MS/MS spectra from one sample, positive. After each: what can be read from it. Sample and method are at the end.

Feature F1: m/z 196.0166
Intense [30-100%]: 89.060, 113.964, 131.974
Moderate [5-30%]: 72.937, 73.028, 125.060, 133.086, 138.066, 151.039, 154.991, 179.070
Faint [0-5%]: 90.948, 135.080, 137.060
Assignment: Probably not a sample metabolite as such: iron adduct ion, FeC6H10N3O+. (p = 0.52). RT = 103 s

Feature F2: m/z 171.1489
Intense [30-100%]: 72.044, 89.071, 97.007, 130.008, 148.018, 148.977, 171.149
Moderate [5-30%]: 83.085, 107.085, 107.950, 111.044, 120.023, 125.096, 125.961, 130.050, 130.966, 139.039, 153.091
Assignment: Ion formula C9H19N2O+; adduct and structure open. A better scan would help confirm this. Much of the strong signal is not assigned to this ion. RT = 105 s

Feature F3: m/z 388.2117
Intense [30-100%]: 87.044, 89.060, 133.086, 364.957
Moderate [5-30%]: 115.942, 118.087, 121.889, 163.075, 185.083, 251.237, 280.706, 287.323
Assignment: Ion formula probably C22H30NO5+. A better scan would help confirm this. (p = 0.77). RT = 105 s.
Peak formulas, by exact mass: 87.044: C4H7O2+; 118.087: C5H12NO2+; 163.075: C10H11O2+; 185.083: C12H11NO+•
Ranked candidates for C22H29NO5 [M+H]+: COc1cc(COCC(O)CN2CCc3ccccc3C2)cc(OC)c1OC, p=0.18; CCOC(=O)c1cc(C(C)(C)C)oc1CNC(=O)c1c(C)oc2c1CCCC2, p=0.04; not listed, p=0.78

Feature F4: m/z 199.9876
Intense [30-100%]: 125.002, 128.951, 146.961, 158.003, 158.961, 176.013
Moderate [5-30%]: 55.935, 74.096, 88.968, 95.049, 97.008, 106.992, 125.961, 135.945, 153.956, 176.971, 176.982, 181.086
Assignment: Probably not a sample metabolite as such: iron adduct ion, FeC5H8N2O3+. (p = 0.95). RT = 106 s

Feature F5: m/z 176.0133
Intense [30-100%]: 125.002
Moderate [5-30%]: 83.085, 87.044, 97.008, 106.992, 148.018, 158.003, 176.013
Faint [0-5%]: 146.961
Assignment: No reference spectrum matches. Formula: undetermined. Neutral losses: H2O to 158.003. RT = 108 s

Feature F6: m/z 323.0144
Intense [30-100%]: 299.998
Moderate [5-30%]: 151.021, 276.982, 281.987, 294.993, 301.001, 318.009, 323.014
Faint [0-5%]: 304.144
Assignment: Probably not a sample metabolite as such: iron adduct ion, FeC12H15N2O3S+. (p = 0.56). RT = 109 s

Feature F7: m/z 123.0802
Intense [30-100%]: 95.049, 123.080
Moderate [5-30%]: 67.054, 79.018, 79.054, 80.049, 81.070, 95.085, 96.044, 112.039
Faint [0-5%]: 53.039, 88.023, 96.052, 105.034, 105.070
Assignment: Likely formula C8H10O ([M+H]+, ion C8H11O+). (p = 0.85). RT = 109 s.
Peak formulas, by exact mass: 53.039: C4H5+; 67.054: C5H7+; 79.018: C5H3O+; 79.054: C6H7+; 81.070: C6H9+; 95.049: C6H7O+; 95.085: C7H11+; 105.070: C8H9+; 123.080: C8H11O+ precursor
Ranked candidates for C8H10O [M+H]+: 4-Ethylphenol, CCc1ccc(O)cc1, p=0.06; 2-Phenylethanol, OCCc1ccccc1, p=0.03; 2-Ethylphenol, CCc1ccccc1O, p=0.03; not listed, p=0.88

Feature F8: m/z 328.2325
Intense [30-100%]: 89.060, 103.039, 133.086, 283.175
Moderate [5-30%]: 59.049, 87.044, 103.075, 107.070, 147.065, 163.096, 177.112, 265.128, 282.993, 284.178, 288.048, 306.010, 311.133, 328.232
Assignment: Likely formula C14H30O7 ([M+NH4]+, ion C14H34NO7+). Likely class: Organooxygen compounds. (p = 0.88). RT = 109 s.
Peak formulas, by exact mass: 59.049: C3H7O+; 87.044: C4H7O2+; 89.060: C4H9O2+; 103.039: C4H7O3+; 103.075: C5H11O2+; 107.070: C4H11O3+; 133.086: C6H13O3+; 147.065: C6H11O4+; 163.096: C7H15O4+; 177.112: C8H17O4+; 283.175: C12H27O7+; 328.232: C14H34NO7+ precursor
Ranked candidates for C14H30O7 [M+NH4]+: CCOCCOCCOCCOCCOCCOCCO, p=0.21; CCC(O)COCCOCCOCCOCCOCCO, p=0.04; not listed, p=0.75

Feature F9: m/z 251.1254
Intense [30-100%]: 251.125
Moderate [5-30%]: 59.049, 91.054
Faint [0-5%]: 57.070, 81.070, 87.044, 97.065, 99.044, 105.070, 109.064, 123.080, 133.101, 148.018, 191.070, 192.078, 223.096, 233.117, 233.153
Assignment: Likely formula C12H20O4 ([M+Na]+, ion C12H20NaO4+). A better scan would help confirm this. (p = 0.73). RT = 110 s.
Peak formulas, by exact mass: 57.070: C4H9+; 59.049: C3H7O+; 81.070: C6H9+; 87.044: C4H7O2+; 91.054: C7H7+; 97.065: C6H9O+; 99.044: C5H7O2+; 105.070: C8H9+; 109.064: C7H9O+; 123.080: C8H11O+; 133.101: C10H13+; 251.125: C12H20NaO4+ precursor

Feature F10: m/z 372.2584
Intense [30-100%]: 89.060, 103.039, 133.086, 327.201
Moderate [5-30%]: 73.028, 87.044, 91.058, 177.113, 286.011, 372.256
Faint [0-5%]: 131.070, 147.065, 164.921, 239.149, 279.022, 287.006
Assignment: Likely formula C16H34O8 ([M+NH4]+, ion C16H38NO8+). (p = 0.83). RT = 111 s.
Peak formulas, by exact mass: 73.028: C3H5O2+; 87.044: C4H7O2+; 89.060: C4H9O2+; 103.039: C4H7O3+; 131.070: C6H11O3+; 133.086: C6H13O3+; 147.065: C6H11O4+; 177.113: C8H17O4+; 239.149: C10H23O6+; 327.201: C14H31O8+; 372.256: C16H38NO8+ precursor
Ranked candidates for C16H34O8 [M+NH4]+: CCOCCOCCOCCOCCOCCOCCOCCO, p=0.30; CCC(O)COCCOCCOCCOCCOCCOCCO, p=0.05; not listed, p=0.65

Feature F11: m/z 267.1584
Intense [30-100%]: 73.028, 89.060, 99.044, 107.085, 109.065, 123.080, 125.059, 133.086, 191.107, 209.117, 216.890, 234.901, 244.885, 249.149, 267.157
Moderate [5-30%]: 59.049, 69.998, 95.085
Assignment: Ion formula probably C15H23O4+. A better scan would help confirm this. (p = 0.72). RT = 112 s.
Peak formulas, by exact mass: 59.049: C3H7O+; 73.028: C3H5O2+; 95.085: C7H11+; 99.044: C5H7O2+; 107.085: C8H11+; 109.065: C7H9O+; 123.080: C8H11O+; 125.059: C7H9O2+; 191.107: C12H15O2+; 209.117: C12H17O3+; 249.149: C15H21O3+; 267.157: C15H23O4+ precursor

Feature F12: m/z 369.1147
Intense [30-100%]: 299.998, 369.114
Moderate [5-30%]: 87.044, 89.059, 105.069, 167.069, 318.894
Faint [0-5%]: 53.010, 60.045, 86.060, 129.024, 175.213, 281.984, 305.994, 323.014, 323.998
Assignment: Ion formula probably C15H22NaO9+. A better scan would help confirm this. RT = 113 s

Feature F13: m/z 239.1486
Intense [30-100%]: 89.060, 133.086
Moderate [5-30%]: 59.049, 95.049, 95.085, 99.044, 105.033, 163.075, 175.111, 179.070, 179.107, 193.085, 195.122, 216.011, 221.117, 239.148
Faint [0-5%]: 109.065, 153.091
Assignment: [M+H]+ of C10H22O6; a weak lead is pentaethylene glycol, OCCOCCOCCOCCOCCO or something close to it. (p = 0.70). RT = 114 s.
Peak formulas, by exact mass: 59.049: C3H7O+; 89.060: C4H9O2+; 95.049: C6H7O+; 95.085: C7H11+; 99.044: C5H7O2+; 105.033: C7H5O+; 109.065: C7H9O+; 133.086: C6H13O3+; 153.091: C9H13O2+; 195.122: C8H19O5+; 239.148: C10H23O6+ precursor
Ranked candidates for C10H22O6 [M+H]+: pentaethylene glycol, OCCOCCOCCOCCOCCO, p=0.38; not listed, p=0.62

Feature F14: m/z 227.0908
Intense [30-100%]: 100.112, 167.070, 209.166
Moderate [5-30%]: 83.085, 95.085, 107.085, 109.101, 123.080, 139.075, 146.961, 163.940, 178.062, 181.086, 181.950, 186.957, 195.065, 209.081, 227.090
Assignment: Likely formula C11H14O5 ([M+H]+, ion C11H15O5+). RT = 115 s

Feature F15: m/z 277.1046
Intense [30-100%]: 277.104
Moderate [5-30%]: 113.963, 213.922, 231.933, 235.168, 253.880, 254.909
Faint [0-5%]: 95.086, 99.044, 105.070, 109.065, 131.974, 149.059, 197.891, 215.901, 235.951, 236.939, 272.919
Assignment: Ion formula probably C13H18NaO5+. A better scan would help confirm this. RT = 116 s

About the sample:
Source given for the study: built environment
Mass spectrometer: Q Exactive
Study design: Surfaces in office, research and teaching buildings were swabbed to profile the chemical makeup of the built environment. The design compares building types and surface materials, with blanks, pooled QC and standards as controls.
This injection: surface location: floor_by_exit; material: linoleum surface swab; method: C18 positive ESI Q Exactive Plus; extract: 50% ethanol; setting: research building
Title: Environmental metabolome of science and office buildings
